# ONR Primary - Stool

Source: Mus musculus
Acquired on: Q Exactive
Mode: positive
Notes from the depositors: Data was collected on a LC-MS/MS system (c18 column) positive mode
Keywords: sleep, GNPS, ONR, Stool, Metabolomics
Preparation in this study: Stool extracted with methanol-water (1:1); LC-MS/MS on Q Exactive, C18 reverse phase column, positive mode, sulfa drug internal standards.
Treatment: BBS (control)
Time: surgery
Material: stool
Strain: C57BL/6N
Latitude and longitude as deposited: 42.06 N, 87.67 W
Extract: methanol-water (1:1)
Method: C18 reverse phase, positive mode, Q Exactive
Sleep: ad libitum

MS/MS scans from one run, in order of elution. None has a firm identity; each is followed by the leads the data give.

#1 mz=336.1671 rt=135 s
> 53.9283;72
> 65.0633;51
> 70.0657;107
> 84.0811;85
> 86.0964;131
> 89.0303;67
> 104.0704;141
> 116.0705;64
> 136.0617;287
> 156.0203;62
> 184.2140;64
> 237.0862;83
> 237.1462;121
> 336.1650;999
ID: Fragments with one fitting formula: 136.0617 C5H6N5+, 116.0705 C5H10NO2+, 104.0704 C4H10NO2+, 86.0964 C5H12N+, 84.0811 C5H10N+, 70.0657 C4H8N+.

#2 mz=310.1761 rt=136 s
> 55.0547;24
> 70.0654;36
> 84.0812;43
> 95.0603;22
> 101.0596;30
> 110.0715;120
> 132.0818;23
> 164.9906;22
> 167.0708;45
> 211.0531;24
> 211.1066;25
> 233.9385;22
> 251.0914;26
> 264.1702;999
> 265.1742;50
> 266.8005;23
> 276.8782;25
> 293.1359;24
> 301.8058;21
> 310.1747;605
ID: Ion C15H24N3O4+, likely [M+H]+ of C15H23N3O4; structure open. (p = 0.72).
Candidates for C15H23N3O4 [M+H]+, with the chance of each: CC(=O)CCCCCCC(=O)NC(Cc1cnc[nH]1)C(=O)O (in silico): 0.07; CCCCCCCC(=O)C(=O)NC(Cc1cnc[nH]1)C(=O)O (in silico): 0.05; O=CCCCCCCCC(=O)NC(Cc1cnc[nH]1)C(=O)O (in silico): 0.05; other: 0.83
Peak assignments: 84.0812 C5H10N+; 110.0715 C5H8N3+; 167.0708 C9H11O3+; 264.1702 C14H22N3O2+ loss of CH2O2; 310.1747 precursor

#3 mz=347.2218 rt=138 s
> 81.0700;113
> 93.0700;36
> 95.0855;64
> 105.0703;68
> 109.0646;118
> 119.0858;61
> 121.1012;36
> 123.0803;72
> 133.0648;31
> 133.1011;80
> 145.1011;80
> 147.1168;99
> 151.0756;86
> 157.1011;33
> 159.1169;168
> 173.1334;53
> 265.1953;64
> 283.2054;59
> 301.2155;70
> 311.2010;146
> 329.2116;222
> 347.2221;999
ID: Neutral losses: H2O to 329.2116, 2 H2O to 311.2010, CH2O2 to 301.2155, CH2O2 + H2O to 283.2054. Fragments with one fitting formula: 159.1169 C12H15+, 157.1011 C12H13+, 147.1168 C11H15+, 145.1011 C11H13+, 133.1011 C10H13+, 123.0803 C8H11O+, 121.1012 C9H13+, 119.0858 C9H11+, 109.0646 C7H9O+, 105.0703 C8H9+, 95.0855 C7H11+, 93.0700 C7H9+, 81.0700 C6H9+.

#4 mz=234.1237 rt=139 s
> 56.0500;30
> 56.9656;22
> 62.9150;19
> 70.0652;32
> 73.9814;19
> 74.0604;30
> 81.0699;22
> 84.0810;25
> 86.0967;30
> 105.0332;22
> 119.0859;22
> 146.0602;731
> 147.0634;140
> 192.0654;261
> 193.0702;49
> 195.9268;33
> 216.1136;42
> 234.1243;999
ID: Ion formula probably C12H16N3O2+. This scan alone may not settle the call. (p = 0.75).
Peak assignments: 56.0500 C3H6N+; 70.0652 C4H8N+; 74.0604 C3H8NO+; 86.0967 C5H12N+; 146.0602 C9H8NO+ loss of C3H8N2O; 216.1136 C12H14N3O+ loss of H2O; 234.1243 precursor

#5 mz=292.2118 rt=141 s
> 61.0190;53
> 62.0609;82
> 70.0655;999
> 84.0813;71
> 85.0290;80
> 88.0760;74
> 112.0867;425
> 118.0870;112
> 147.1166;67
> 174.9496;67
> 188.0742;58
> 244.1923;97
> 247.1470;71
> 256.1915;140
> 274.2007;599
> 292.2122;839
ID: Ion C14H30NO5+, likely [M+H]+ of C14H29NO5; structure open. (p = 0.90).
Peak assignments: 62.0609 C2H8NO+; 70.0655 C4H8N+; 84.0813 C5H10N+; 85.0290 C4H5O2+; 88.0760 C4H10NO+; 118.0870 C5H12NO2+; 147.1166 C11H15+; 256.1915 C14H26NO3+ loss of 2 H2O; 274.2007 C14H28NO4+ loss of H2O; 292.2122 precursor

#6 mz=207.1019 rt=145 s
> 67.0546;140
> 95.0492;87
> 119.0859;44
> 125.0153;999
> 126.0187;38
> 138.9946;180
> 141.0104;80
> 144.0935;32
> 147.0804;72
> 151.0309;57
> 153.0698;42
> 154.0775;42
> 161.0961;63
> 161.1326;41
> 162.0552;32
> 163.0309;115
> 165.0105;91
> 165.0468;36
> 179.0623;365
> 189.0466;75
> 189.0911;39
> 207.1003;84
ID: Reads as calcium adduct ion (CaC7H18N3Na+). (p = 0.63)

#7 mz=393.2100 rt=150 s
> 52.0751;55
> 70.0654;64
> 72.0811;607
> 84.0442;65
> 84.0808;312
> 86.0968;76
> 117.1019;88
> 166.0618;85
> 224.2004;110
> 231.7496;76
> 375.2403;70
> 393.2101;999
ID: Fragments with one fitting formula: 117.1019 C5H13N2O+, 86.0968 C5H12N+, 84.0808 C5H10N+, 84.0442 C4H6NO+, 72.0811 C4H10N+, 70.0654 C4H8N+.

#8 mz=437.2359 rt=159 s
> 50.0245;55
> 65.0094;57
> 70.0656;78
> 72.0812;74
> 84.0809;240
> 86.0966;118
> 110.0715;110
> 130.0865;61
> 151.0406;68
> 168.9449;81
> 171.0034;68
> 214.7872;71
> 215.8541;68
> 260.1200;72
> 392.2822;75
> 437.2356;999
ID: Fragments with one fitting formula: 130.0865 C6H12NO2+, 110.0715 C5H8N3+, 86.0966 C5H12N+, 84.0809 C5H10N+, 72.0812 C4H10N+, 70.0656 C4H8N+.

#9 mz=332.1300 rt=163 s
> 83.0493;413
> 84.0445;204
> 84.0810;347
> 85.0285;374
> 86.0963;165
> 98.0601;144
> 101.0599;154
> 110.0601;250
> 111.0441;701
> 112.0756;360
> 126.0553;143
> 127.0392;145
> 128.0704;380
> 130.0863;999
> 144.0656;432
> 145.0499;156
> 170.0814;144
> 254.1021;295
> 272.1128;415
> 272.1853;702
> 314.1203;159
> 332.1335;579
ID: Neutral losses: H2O to 314.1203. Fragments with one fitting formula: 170.0814 C8H12NO3+, 145.0499 C6H9O4+, 144.0656 C6H10NO3+, 130.0863 C6H12NO2+, 128.0704 C6H10NO2+, 127.0392 C6H7O3+, 126.0553 C6H8NO2+, 112.0756 C6H10NO+, 111.0441 C6H7O2+, 110.0601 C6H8NO+, 101.0599 C5H9O2+, 98.0601 C5H8NO+, 86.0963 C5H12N+, 85.0285 C4H5O2+, 84.0810 C5H10N+, 84.0445 C4H6NO+, 83.0493 C5H7O+.

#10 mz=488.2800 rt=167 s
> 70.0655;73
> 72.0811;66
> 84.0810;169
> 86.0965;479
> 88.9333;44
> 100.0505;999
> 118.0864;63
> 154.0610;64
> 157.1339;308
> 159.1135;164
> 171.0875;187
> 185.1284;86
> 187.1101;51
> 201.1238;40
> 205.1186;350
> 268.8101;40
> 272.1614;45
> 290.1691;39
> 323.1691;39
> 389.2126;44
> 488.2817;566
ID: Fragments with one fitting formula: 171.0875 C6H11N4O2+, 157.1339 C8H17N2O+, 154.0610 C6H8N3O2+, 118.0864 C5H12NO2+, 100.0505 C3H6N3O+, 86.0965 C5H12N+, 84.0810 C5H10N+, 72.0811 C4H10N+, 70.0655 C4H8N+.

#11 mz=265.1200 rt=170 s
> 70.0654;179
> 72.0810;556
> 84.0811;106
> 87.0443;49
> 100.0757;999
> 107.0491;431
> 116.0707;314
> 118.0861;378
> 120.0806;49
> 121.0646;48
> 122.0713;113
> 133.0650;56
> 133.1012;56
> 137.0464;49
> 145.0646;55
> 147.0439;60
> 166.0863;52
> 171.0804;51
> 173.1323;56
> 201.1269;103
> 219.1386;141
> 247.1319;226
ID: Fragments with one fitting formula: 173.1323 C13H17+, 133.1012 C10H13+, 122.0713 C6H8N3+, 118.0861 C5H12NO2+, 116.0707 C5H10NO2+, 107.0491 C7H7O+, 100.0757 C5H10NO+, 84.0811 C5H10N+, 72.0810 C4H10N+, 70.0654 C4H8N+.

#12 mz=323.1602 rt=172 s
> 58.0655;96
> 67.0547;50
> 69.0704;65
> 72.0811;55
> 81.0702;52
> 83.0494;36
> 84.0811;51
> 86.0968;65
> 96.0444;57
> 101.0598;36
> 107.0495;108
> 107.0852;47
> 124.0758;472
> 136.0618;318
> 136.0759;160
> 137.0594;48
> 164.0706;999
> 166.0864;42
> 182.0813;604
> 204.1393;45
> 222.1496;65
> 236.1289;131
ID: Ion formula probably C16H23N2O5+. This ion alone may not settle the call. (p = 0.59).
Peak assignments: 58.0655 C3H8N+; 67.0547 C5H7+; 69.0704 C5H9+; 72.0811 C4H10N+; 81.0702 C6H9+; 84.0811 C5H10N+; 86.0968 C5H12N+; 96.0444 C5H6NO+; 107.0495 C7H7O+; 107.0852 C8H11+; 124.0758 C7H10NO+; 136.0759 C8H10NO+; 137.0594 C8H9O2+; 164.0706 C9H10NO2+; 166.0864 C9H12NO2+; 182.0813 C9H12NO3+; 204.1393 C13H18NO+; 222.1496 C13H20NO2+; 236.1289 C13H18NO3+ loss of C3H5NO2

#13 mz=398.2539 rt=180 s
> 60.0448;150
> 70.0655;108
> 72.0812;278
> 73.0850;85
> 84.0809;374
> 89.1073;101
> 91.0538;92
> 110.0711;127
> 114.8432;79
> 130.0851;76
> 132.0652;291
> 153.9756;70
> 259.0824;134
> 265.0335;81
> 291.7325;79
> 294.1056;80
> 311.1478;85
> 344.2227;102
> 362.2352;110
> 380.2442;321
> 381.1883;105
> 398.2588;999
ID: Neutral losses: H2O to 380.2442, 3 H2O to 344.2227. Tentative formulas, best first: C21H36NO6+, score 0.90. If right, neutral C21H35NO6, [M+H]+. If C21H36NO6+: peaks explained: 380.2442 C21H34NO5+, 344.2227 C21H30NO3+, 311.1478 C16H23O6+, 132.0652 C5H10NO3+, 91.0538 C7H7+, 84.0809 C5H10N+, 72.0812 C4H10N+, 70.0655 C4H8N+, 60.0448 C2H6NO+.

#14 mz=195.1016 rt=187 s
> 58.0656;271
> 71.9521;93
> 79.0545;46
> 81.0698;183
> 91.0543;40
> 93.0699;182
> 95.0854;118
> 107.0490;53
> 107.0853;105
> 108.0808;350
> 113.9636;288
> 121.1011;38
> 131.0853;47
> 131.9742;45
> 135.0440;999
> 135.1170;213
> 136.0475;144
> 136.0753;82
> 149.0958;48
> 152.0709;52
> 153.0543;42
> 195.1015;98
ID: Ion C11H15O3+, likely [M+H]+ of C11H14O3; structure open. (p = 0.76).
Peak assignments: 79.0545 C6H7+; 81.0698 C6H9+; 91.0543 C7H7+; 93.0699 C7H9+; 95.0854 C7H11+; 107.0490 C7H7O+ loss of C4H8O2; 107.0853 C8H11+ loss of C3H4O3; 131.0853 C10H11+ loss of CH2O2 + H2O; 135.0440 C8H7O2+ loss of C3H8O; 149.0958 C10H13O+ loss of CH2O2; 153.0543 C8H9O3+ loss of C3H6; 195.1015 precursor

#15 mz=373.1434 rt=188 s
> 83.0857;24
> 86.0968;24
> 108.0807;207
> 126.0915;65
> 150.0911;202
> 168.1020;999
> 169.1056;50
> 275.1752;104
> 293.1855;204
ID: Fragments with one fitting formula: 150.0911 C9H12NO+, 126.0915 C7H12NO+, 108.0807 C7H10N+. Tentative formulas, best first: C16H25N2O6S+, score 0.20.

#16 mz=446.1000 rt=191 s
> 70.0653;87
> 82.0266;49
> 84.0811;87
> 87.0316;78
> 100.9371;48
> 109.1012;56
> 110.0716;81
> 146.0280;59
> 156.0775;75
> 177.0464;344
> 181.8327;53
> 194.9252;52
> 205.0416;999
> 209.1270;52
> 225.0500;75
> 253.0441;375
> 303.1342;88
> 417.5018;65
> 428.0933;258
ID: Fragments with one fitting formula: 110.0716 C5H8N3+, 109.1012 C8H13+, 84.0811 C5H10N+, 70.0653 C4H8N+.

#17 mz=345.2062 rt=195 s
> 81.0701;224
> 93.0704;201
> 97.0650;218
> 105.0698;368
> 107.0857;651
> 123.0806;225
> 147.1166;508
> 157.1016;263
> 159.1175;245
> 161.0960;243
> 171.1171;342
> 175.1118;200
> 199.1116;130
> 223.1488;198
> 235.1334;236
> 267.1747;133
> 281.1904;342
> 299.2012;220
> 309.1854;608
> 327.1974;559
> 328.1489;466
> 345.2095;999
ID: Neutral losses: 2 H2O to 309.1854, CH2O2 to 299.2012, CH2O2 + H2O to 281.1904. Fragments with one fitting formula: 171.1171 C13H15+, 159.1175 C12H15+, 157.1016 C12H13+, 147.1166 C11H15+, 123.0806 C8H11O+, 107.0857 C8H11+, 105.0698 C8H9+, 97.0650 C6H9O+, 93.0704 C7H9+, 81.0701 C6H9+.

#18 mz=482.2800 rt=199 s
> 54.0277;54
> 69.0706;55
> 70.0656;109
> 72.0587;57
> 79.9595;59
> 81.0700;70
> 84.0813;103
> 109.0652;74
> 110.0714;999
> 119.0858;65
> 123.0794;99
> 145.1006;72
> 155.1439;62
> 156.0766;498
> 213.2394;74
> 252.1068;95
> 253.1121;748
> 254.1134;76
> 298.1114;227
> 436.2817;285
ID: Fragments with one fitting formula: 156.0766 C6H10N3O2+, 145.1006 C11H13+, 119.0858 C9H11+, 110.0714 C5H8N3+, 109.0652 C7H9O+, 84.0813 C5H10N+, 81.0700 C6H9+, 70.0656 C4H8N+.

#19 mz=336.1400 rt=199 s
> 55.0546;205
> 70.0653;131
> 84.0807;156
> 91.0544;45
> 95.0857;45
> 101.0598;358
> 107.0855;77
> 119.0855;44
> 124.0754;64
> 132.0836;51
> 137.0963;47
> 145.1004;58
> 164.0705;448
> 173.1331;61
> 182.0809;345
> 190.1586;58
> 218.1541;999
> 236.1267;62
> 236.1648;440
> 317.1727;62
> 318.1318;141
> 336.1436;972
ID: Ion formula probably C15H23NNaO6+. This ion alone may not settle the call. (p = 0.77).
Peak assignments: 55.0546 C4H7+; 70.0653 C4H8N+; 84.0807 C5H10N+; 91.0544 C7H7+; 95.0857 C7H11+; 101.0598 C5H9O2+; 107.0855 C8H11+; 119.0855 C9H11+; 124.0754 C7H10NO+; 137.0963 C9H13O+; 145.1004 C11H13+; 164.0705 C9H10NO2+; 173.1331 C13H17+; 182.0809 C9H12NO3+; 190.1586 C13H20N+; 218.1541 C14H20NO+; 236.1267 C11H19NNaO3+; 318.1318 C15H21NNaO5+ loss of H2O; 336.1436 precursor

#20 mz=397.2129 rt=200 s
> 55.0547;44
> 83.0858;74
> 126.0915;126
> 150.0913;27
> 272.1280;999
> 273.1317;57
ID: Ion formula probably C23H29N2O4+. (p = 0.67).
Peak assignments: 55.0547 C4H7+; 83.0858 C6H11+; 126.0915 C7H12NO+; 272.1280 C16H18NO3+

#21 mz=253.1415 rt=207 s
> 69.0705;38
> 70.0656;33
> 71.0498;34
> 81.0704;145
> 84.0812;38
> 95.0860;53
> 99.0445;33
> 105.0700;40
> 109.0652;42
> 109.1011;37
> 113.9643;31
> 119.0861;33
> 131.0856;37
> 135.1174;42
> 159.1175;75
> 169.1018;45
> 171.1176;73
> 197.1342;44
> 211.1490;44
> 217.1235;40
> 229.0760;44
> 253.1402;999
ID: Fragments with one fitting formula: 109.1011 C8H13+, 99.0445 C5H7O2+, 95.0860 C7H11+, 84.0812 C5H10N+, 81.0704 C6H9+, 71.0498 C4H7O+, 70.0656 C4H8N+, 69.0705 C5H9+.

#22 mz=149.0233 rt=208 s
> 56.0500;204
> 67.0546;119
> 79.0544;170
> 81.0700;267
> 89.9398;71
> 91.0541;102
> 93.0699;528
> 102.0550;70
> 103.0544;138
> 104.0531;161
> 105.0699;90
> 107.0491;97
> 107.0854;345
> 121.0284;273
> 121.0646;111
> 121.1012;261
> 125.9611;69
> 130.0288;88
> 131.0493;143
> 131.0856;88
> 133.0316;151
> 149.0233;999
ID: Ion formula probably C8H5O3+.
